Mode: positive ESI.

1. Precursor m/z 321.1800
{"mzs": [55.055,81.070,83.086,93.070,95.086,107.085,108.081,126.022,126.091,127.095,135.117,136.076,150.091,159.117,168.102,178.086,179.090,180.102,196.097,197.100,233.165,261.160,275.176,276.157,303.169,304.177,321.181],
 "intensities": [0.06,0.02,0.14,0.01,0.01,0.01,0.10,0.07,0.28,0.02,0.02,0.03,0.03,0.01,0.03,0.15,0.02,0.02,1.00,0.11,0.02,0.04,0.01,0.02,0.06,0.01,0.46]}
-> Tentative composition C17H25N2O4+. Observed at 2.6 min.
Assigned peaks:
  321.181: C17H25N2O4+ (precursor)
  303.169: C17H23N2O3+ (loss of H2O)
  261.160: C15H21N2O2+ (loss of C2H4O2)
  196.097: C10H14NO3+
  178.086: C10H12NO2+
  126.091: C7H12NO+
  108.081: C7H10N+
  83.086: C6H11+
  55.055: C4H7+

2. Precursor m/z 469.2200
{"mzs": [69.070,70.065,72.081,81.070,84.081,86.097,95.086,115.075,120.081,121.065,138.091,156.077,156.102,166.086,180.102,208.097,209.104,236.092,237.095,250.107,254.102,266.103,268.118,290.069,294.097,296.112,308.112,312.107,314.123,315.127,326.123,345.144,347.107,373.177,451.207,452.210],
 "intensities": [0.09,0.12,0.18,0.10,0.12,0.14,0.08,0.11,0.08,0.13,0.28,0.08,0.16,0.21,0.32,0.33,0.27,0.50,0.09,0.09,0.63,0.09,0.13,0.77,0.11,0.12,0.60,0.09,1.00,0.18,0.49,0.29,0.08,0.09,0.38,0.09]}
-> Ion C22H33N2O9+, likely [M+H]+ of C22H32N2O9; structure open. Observed at 2.6 min.
Assigned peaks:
  451.207: C22H31N2O8+ (loss of H2O)
  373.177: C20H25N2O5+ (loss of C2H8O4)
  347.107: C13H19N2O9+
  326.123: C15H20NO7+
  314.123: C14H20NO7+
  312.107: C14H18NO7+
  308.112: C15H18NO6+
  296.112: C14H18NO6+
  294.097: C14H16NO6+
  268.118: C13H18NO5+
  266.103: C13H16NO5+
  254.102: C12H16NO5+
  250.107: C13H16NO4+
  236.092: C12H14NO4+
  208.097: C11H14NO3+
  180.102: C10H14NO2+
  166.086: C9H12NO2+
  156.102: C8H14NO2+
  138.091: C8H12NO+
  121.065: C8H9O+
  120.081: C8H10N+
  115.075: C6H11O2+
  95.086: C7H11+
  86.097: C5H12N+
  84.081: C5H10N+
  81.070: C6H9+
  72.081: C4H10N+
  70.065: C4H8N+
  69.070: C5H9+

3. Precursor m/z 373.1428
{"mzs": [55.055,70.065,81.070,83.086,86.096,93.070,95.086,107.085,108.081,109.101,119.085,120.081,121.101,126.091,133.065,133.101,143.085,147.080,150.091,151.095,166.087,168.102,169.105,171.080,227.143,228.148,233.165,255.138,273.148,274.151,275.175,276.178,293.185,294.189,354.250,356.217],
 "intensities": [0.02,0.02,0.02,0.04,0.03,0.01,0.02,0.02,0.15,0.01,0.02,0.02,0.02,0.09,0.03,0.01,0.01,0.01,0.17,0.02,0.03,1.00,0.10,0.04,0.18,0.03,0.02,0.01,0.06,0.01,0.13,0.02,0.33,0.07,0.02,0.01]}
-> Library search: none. No confident formula. Mass differences fit SO3 to 293.185. Small ions: 108.081 C7H10N+. Observed at 2.7 min.

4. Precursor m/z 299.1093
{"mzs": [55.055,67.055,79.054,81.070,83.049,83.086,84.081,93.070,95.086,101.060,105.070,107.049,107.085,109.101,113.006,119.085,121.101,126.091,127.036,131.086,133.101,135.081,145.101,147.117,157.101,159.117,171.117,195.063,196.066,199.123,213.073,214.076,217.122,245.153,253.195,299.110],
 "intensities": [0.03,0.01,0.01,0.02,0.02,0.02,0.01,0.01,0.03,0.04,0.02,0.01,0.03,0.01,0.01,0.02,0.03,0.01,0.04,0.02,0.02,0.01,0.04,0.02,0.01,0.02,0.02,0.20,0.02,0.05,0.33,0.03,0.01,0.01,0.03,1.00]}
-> Tentative composition C12H20NaO7+. Observed at 2.6 min.
Assigned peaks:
  299.110: C12H20NaO7+ (precursor)
  213.073: C8H14NaO5+ (loss of C4H6O2)
  195.063: C8H12NaO4+
  157.101: C12H13+
  147.117: C11H15+
  145.101: C11H13+
  135.081: C9H11O+
  133.101: C10H13+
  131.086: C10H11+
  127.036: C4H8NaO3+
  121.101: C9H13+
  119.085: C9H11+
  109.101: C8H13+
  107.085: C8H11+
  105.070: C8H9+
  101.060: C5H9O2+
  95.086: C7H11+
  93.070: C7H9+
  83.086: C6H11+
  83.049: C5H7O+
  81.070: C6H9+
  79.054: C6H7+
  67.055: C5H7+
  55.055: C4H7+

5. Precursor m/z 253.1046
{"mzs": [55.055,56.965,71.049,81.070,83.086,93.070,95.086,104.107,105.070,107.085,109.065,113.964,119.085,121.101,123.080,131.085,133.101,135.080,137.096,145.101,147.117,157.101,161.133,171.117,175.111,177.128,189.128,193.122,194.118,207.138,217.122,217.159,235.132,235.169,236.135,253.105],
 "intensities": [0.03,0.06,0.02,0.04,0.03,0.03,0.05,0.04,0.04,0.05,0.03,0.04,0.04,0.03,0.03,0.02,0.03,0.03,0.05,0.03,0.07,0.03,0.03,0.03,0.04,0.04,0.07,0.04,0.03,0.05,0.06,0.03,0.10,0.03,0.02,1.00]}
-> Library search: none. No confident formula. Small ions: 145.101 C11H13+, 121.101 C9H13+, 107.085 C8H11+, 104.107 C5H14NO+, 95.086 C7H11+, 93.070 C7H9+, 83.086 C6H11+, 81.070 C6H9+, 55.055 C4H7+. Often a marker: 104.107 (choline); isomers are possible. Observed at 2.6 min.

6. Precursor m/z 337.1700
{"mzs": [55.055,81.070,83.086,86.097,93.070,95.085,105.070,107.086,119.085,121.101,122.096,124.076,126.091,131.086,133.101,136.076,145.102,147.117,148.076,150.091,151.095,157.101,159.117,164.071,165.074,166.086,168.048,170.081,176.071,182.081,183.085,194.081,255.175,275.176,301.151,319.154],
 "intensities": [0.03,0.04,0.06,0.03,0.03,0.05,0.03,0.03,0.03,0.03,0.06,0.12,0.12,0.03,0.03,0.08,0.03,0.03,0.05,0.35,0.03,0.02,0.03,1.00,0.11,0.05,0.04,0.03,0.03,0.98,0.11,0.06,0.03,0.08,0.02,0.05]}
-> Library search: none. Tentative formulas, best first: C12H25N4O7+ (93% of fragment height). Small ions: 122.096 C8H12N+, 83.086 C6H11+. Observed at 2.7 min.

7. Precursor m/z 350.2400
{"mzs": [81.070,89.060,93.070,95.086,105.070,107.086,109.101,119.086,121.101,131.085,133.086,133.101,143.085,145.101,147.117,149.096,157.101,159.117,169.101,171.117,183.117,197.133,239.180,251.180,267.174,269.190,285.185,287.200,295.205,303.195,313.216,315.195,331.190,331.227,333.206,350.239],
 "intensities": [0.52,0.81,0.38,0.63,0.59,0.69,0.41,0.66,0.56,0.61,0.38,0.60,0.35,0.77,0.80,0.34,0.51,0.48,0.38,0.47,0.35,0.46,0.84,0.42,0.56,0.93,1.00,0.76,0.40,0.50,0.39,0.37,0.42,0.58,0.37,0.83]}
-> Tentative composition C21H33O4+. What was isolated is the M+1 isotope of that ion. Observed at 2.7 min.

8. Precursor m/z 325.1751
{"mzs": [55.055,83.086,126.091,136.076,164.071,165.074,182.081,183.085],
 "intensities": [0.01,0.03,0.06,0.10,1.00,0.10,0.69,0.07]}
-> Composition C19H26NaO3+; not identified further. Another ion of the same compound would help confirm this. Much of the strong signal is not assigned to this ion. Observed at 2.6 min.

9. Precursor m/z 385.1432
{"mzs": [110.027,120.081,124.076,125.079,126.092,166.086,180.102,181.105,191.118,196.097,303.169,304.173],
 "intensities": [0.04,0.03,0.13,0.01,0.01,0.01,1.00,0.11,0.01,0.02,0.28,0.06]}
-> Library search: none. Tentative formulas, best first: C17H25N2O6S+ (90% of fragment height). Observed at 2.7 min.

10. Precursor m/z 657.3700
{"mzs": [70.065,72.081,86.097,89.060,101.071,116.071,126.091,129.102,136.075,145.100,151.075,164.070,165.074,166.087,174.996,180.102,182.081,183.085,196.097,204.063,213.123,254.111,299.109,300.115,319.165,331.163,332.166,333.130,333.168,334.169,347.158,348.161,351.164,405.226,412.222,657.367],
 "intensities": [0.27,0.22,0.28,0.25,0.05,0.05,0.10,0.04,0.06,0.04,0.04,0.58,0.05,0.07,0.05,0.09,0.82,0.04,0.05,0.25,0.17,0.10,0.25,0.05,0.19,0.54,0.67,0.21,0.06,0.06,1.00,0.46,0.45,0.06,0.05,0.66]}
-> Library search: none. No confident formula. Small ions: 116.071 C5H10NO2+, 101.071 C4H9N2O+, 89.060 C4H9O2+, 86.097 C5H12N+, 72.081 C4H10N+, 70.065 C4H8N+. Often a marker: 89.060 (polyethylene glycol unit), 86.097 (leucine or isoleucine immonium), 70.065 (proline immonium); isomers are possible. Observed at 2.6 min.

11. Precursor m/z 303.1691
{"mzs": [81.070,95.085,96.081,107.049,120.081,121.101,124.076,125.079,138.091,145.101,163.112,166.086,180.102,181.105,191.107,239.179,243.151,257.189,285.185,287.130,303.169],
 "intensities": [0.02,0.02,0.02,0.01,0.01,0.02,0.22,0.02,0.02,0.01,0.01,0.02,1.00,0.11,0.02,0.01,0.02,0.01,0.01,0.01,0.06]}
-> Tentative composition C17H23N2O3+. Observed at 2.7 min.
Assigned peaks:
  303.169: C17H23N2O3+ (precursor)
  180.102: C10H14NO2+
  124.076: C7H10NO+

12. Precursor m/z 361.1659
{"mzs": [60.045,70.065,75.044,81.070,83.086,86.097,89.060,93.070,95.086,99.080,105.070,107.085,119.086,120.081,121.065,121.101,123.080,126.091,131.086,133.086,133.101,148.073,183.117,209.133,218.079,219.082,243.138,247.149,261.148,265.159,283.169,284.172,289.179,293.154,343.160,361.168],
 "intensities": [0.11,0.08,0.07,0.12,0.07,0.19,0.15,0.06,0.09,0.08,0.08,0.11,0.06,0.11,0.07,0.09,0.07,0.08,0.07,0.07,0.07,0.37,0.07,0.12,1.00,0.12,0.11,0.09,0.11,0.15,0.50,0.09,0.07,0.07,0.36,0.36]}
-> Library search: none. Tentative formulas, best first: C21H21N4O2+ (89% of fragment height). Small ions: 133.101 C10H13+, 131.086 C10H11+, 121.101 C9H13+, 120.081 C8H10N+, 119.086 C9H11+, 105.070 C8H9+, 95.086 C7H11+, 93.070 C7H9+, 89.060 C4H9O2+, 86.097 C5H12N+, 83.086 C6H11+, 81.070 C6H9+, 75.044 C3H7O2+, 70.065 C4H8N+, 60.045 C2H6NO+. Often a marker: 89.060 (polyethylene glycol unit), 86.097 (leucine or isoleucine immonium); isomers are possible. Observed at 2.7 min.

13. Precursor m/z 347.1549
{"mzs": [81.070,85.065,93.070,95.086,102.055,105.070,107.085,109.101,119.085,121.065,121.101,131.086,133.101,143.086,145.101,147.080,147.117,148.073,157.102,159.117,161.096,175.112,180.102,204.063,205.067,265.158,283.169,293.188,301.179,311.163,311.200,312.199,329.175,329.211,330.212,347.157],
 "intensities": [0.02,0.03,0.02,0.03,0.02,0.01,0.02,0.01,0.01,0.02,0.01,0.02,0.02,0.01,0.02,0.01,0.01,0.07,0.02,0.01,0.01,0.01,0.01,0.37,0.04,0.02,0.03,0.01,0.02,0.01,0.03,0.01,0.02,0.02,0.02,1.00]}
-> Tentative composition C16H24N2NaO5+. The call may need more than this one scan. Observed at 2.6 min.
Assigned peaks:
  347.157: C16H24N2NaO5+ (precursor)
  204.063: C9H11NNaO3+
  157.102: C12H13+
  148.073: C7H11NNaO+
  145.101: C11H13+
  133.101: C10H13+
  131.086: C10H11+
  121.065: C8H9O+
  119.085: C9H11+
  107.085: C8H11+
  105.070: C8H9+
  102.055: C4H8NO2+
  95.086: C7H11+
  93.070: C7H9+
  85.065: C5H9O+
  81.070: C6H9+

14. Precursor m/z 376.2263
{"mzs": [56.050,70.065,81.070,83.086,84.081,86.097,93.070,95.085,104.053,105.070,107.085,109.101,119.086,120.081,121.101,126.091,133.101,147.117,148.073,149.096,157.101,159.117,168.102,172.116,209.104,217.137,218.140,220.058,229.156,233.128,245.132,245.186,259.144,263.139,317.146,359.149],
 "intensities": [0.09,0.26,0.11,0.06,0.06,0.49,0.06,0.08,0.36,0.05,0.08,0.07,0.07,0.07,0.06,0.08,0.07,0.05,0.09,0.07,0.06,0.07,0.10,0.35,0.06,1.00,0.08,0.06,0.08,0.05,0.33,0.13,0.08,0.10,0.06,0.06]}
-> Tentative composition C20H30N3O4+. This scan alone may not settle the call. Much of the strong signal is not assigned to this ion. Observed at 2.7 min.

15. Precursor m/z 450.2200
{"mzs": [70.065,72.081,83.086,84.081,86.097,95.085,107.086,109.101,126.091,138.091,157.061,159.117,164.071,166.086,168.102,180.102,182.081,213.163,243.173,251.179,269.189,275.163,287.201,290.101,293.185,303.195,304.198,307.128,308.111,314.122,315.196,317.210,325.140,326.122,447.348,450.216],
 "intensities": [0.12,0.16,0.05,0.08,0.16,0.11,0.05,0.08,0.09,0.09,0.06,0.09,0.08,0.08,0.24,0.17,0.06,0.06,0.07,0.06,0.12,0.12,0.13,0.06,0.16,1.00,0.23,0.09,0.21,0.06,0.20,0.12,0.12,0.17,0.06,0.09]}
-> Tentative composition C22H32N3O7+. This scan alone may not settle the call. Observed at 2.6 min.
Assigned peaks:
  326.122: C15H20NO7+
  325.140: C15H21N2O6+
  317.210: C20H29O3+
  315.196: C20H27O3+
  314.122: C14H20NO7+
  308.111: C15H18NO6+
  307.128: C15H19N2O5+
  303.195: C19H27O3+
  293.185: C16H25N2O3+
  290.101: C15H16NO5+
  287.201: C19H27O2+
  269.189: C19H25O+
  251.179: C19H23+
  243.173: C17H23O+
  213.163: C16H21+
  182.081: C9H12NO3+
  180.102: C10H14NO2+
  168.102: C9H14NO2+
  166.086: C9H12NO2+
  164.071: C9H10NO2+
  159.117: C12H15+
  157.061: C6H9N2O3+
  138.091: C8H12NO+
  126.091: C7H12NO+
  109.101: C8H13+
  107.086: C8H11+
  95.085: C7H11+
  86.097: C5H12N+
  84.081: C5H10N+
  83.086: C6H11+
  72.081: C4H10N+
  70.065: C4H8N+

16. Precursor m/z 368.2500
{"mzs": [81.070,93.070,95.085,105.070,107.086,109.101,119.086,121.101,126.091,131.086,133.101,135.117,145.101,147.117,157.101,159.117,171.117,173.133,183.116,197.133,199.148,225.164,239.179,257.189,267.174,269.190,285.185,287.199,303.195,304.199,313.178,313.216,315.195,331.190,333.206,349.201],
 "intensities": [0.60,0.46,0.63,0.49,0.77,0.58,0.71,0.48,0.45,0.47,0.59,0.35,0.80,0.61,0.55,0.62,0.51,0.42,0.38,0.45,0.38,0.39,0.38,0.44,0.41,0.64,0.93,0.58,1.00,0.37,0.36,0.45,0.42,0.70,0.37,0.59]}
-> Tentative composition C21H35O5+. What was isolated is the M+1 isotope of that ion. Observed at 2.7 min.

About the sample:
Sample origin: Rattus norvegicus
MS platform: Q Exactive
Material: feces
Study: ONR RatStudy
